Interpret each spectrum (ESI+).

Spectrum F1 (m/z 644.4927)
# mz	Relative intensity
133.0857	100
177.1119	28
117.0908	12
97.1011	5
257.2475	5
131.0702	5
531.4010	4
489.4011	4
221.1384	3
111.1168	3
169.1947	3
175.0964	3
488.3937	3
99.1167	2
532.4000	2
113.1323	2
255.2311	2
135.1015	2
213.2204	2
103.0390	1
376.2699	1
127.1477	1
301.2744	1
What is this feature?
[M+NH4]+ of C32H66O11; a weak lead is CCCCCCCCCCCCOCCOCCOCCOCCOCCOCCOCCOCCOCCOCCO or something close to it. Class: Organooxygen compounds. (p = 0.70). RT 18.5 min.
Peak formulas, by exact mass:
257.2475: C16H33O2+
177.1119: C8H17O4+
133.0857: C6H13O3+
131.0702: C6H11O3+
117.0908: C6H13O2+
97.1011: C7H13+
Ranked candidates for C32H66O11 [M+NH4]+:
CCCCCCCCCCCCOCCOCCOCCOCCOCCOCCOCCOCCOCCOCCO: 0.70
something else: 0.30

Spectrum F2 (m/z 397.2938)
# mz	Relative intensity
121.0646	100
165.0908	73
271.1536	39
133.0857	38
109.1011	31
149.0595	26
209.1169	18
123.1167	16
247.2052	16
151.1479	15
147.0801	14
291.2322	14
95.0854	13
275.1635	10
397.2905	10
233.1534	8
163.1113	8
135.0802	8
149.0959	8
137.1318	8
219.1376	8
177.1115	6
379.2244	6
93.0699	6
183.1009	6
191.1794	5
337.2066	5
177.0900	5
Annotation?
[M+H]+ of C23H40O5; a weak lead is nonoxynol 4, CCCCCCCCCc1ccc(OCCOCCOCCOCCO)cc1 or something close to it. (p = 0.51). RT 18.5 min.
Peak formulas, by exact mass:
397.2905: precursor
291.2322: C19H31O2+
271.1536: C14H23O5+
247.2052: C17H27O+
209.1169: C12H17O3+
191.1794: C14H23+
183.1009: C10H15O3+
177.0900: C11H13O2+
165.0908: C10H13O2+
163.1113: C11H15O+
151.1479: C11H19+
149.0959: C10H13O+
149.0595: C9H9O2+
147.0801: C10H11O+
137.1318: C10H17+
135.0802: C9H11O+
123.1167: C9H15+
121.0646: C8H9O+
109.1011: C8H13+
95.0854: C7H11+
93.0699: C7H9+
Ranked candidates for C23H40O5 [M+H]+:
nonoxynol 4, CCCCCCCCCc1ccc(OCCOCCOCCOCCO)cc1: 0.09
CCCCCCC(C)(C)c1ccc(OCCOCCOCCOCCO)cc1: 0.06
something else: 0.85

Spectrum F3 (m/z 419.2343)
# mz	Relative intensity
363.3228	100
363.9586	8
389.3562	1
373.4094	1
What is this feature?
Ion formula probably C24H36O4P+. A better scan would help confirm this. Much of the strong signal is not assigned to this ion. RT 18.5 min.

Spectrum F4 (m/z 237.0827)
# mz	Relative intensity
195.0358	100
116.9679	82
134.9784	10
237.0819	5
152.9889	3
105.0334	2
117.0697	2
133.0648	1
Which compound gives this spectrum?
Probably not a sample metabolite as such: calcium adduct ion, CaC8H21O3S+. (p = 0.93). RT 18.5 min.

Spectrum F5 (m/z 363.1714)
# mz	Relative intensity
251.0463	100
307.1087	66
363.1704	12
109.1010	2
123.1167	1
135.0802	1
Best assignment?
C20H28O4P+; most likely C20H27O4P as [M+H]+. No structure assigned. Class: Organic phosphoric acids and derivatives. (p = 0.72). RT 18.6 min.
Peak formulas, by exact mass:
363.1704: precursor
307.1087: C16H20O4P+ (C4H8 lost)
251.0463: C12H12O4P+
Ranked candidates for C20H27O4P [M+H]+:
bis(4-tert-butylphenyl) hydrogen phosphate, CC(C)(C)c1ccc(OP(=O)(O)Oc2ccc(C(C)(C)C)cc2)cc1: 0.28
bis(2-tert-butylphenyl) hydrogen phosphate, CC(C)(C)c1ccccc1OP(=O)(O)Oc1ccccc1C(C)(C)C: 0.08
something else: 0.64

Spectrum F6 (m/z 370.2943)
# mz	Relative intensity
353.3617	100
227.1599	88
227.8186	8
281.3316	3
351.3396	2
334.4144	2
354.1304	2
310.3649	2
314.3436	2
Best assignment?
The ion is C21H40NO4+. A better scan would help confirm this. Much of the strong signal is not assigned to this ion. RT 18.6 min.

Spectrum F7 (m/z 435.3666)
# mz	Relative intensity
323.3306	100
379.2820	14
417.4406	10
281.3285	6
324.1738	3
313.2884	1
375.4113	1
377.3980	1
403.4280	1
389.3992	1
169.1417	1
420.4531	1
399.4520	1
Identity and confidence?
Tentative formulas, best first: C24H51O6+ (34% of fragment height). RT 18.7 min.

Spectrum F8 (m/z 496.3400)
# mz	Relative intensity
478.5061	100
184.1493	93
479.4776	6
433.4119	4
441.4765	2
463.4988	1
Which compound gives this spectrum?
Ion formula probably C24H51NO7P+. A better scan would help confirm this. Much of the strong signal is not assigned to this ion. RT 18.7 min.

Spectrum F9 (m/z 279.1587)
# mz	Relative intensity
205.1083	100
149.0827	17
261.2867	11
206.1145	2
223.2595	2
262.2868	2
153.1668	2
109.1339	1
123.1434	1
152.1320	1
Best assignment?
The ion is C16H23O4+. A better scan would help confirm this. Much of the strong signal is not assigned to this ion. RT 18.7 min.

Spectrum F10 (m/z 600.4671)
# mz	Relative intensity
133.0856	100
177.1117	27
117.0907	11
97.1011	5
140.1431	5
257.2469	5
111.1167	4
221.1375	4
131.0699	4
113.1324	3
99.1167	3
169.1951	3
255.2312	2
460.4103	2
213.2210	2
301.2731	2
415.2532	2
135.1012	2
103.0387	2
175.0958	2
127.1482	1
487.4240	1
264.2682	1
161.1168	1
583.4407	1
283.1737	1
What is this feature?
[M+NH4]+ of C30H62O10; probably Polidocanol, CCCCCCCCCCCCOCCOCCOCCOCCOCCOCCOCCOCCOCCO or a near isomer. Class: Organooxygen compounds. (p = 0.90). RT 18.8 min.
Peak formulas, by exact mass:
257.2469: C16H33O2+
177.1117: C8H17O4+
133.0856: C6H13O3+
117.0907: C6H13O2+
111.1167: C8H15+
97.1011: C7H13+
Ranked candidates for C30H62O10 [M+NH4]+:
Polidocanol, CCCCCCCCCCCCOCCOCCOCCOCCOCCOCCOCCOCCOCCO: 0.90
something else: 0.10

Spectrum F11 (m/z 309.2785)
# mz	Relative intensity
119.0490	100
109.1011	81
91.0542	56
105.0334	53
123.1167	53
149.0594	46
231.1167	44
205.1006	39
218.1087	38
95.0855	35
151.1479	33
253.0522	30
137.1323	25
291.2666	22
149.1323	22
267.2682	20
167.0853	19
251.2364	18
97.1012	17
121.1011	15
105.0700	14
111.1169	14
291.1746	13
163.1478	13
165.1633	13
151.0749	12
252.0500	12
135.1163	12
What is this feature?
The ion is C20H37O2+. Possibly formed in the source. (p = 0.92). RT 18.8 min.
Peak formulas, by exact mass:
291.2666: C20H35O+ (H2O lost)
267.2682: C18H35O+ (C2H2O lost)
251.2364: C17H31O+ (C3H6O lost)
165.1633: C12H21+
163.1478: C12H19+
151.1479: C11H19+
149.1323: C11H17+
137.1323: C10H17+
135.1163: C10H15+
123.1167: C9H15+
121.1011: C9H13+
111.1169: C8H15+
109.1011: C8H13+
105.0700: C8H9+
97.1012: C7H13+
95.0855: C7H11+
91.0542: C7H7+

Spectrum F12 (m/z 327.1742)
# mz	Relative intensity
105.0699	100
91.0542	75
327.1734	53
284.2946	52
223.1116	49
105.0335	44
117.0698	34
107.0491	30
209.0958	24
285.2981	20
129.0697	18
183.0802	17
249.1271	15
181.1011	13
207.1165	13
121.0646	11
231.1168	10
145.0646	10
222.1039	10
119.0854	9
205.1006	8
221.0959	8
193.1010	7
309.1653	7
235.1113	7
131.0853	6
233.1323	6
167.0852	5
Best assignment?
Neutral losses: C6H6 to 249.1271. Fragments with one fitting formula: 131.0853 C10H11+, 129.0697 C10H9+, 119.0854 C9H11+, 117.0698 C9H9+, 105.0699 C8H9+, 91.0542 C7H7+. Often a marker: 91.0542 (benzyl or tropylium); isomers are possible. RT 18.8 min.

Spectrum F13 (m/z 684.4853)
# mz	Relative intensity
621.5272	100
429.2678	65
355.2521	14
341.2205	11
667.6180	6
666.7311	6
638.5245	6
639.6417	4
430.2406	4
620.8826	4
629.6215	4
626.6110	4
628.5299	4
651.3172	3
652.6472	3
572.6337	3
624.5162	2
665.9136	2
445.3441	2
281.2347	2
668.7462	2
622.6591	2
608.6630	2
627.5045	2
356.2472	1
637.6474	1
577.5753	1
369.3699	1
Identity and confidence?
Likely siloxane background ion. A better scan would help confirm this. (p = 0.93). RT 18.8 min.

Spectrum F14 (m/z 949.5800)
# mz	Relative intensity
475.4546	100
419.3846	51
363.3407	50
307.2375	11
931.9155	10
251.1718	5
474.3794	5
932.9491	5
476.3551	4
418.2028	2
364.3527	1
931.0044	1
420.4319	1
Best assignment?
Ion formula probably C56H87O8P2+. A better scan would help confirm this. (p = 0.74). RT 18.9 min.
Peak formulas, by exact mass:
307.2375: C16H36O3P+
Ranked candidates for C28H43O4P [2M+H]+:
bis(2,4-ditert-butylphenyl) hydrogen phosphate, CC(C)(C)c1ccc(OP(=O)(O)Oc2ccc(C(C)(C)C)cc2C(C)(C)C)c(C(C)(C)C)c1: 0.29
bis(2,6-ditert-butylphenyl) hydrogen phosphate, CC(C)(C)c1cccc(C(C)(C)C)c1OP(=O)(O)Oc1c(C(C)(C)C)cccc1C(C)(C)C: 0.03
something else: 0.68

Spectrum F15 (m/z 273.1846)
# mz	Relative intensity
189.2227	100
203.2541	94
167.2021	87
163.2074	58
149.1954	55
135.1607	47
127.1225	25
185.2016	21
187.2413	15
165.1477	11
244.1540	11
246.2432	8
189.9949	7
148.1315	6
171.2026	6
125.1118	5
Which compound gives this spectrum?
The ion is C18H25O2+. A better scan would help confirm this. Much of the strong signal is not assigned to this ion. RT 18.9 min.

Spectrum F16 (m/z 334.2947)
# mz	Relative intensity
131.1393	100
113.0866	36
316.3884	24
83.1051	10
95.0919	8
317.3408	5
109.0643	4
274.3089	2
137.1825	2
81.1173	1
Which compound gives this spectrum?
Ion formula probably C18H40NO4+. Much of the strong signal is not assigned to this ion. RT 19.0 min.

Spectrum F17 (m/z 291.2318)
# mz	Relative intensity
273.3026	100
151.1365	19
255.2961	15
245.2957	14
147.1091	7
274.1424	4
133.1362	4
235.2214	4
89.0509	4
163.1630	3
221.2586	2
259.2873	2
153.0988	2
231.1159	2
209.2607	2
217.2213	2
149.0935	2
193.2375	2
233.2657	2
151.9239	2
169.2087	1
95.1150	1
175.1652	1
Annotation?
The ion is C19H31O2+. A better scan would help confirm this. Much of the strong signal is not assigned to this ion. RT 19.1 min.

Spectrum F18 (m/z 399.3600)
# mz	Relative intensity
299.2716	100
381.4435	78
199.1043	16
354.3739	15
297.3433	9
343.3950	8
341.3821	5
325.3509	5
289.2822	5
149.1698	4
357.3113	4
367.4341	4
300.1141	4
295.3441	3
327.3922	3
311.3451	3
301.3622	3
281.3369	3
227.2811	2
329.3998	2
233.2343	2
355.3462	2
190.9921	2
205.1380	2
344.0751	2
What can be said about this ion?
Ion formula probably C28H47O+. RT 19.1 min.

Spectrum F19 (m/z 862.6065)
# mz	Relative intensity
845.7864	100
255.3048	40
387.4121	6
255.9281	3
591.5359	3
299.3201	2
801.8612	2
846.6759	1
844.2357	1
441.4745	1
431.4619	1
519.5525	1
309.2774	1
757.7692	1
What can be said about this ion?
Ion formula probably C42H88NO16+. A better scan would help confirm this. Much of the strong signal is not assigned to this ion. RT 19.2 min.

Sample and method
Source: Homo sapiens
Acquired on: LTQ Orbitrap Velos
Study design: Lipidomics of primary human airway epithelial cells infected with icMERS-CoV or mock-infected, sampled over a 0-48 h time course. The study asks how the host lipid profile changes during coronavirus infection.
Material: primary human airway epithelial cells
Time: 48 h
Method: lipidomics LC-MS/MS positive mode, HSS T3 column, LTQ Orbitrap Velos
Treatment: icMERS-CoV infection
Study: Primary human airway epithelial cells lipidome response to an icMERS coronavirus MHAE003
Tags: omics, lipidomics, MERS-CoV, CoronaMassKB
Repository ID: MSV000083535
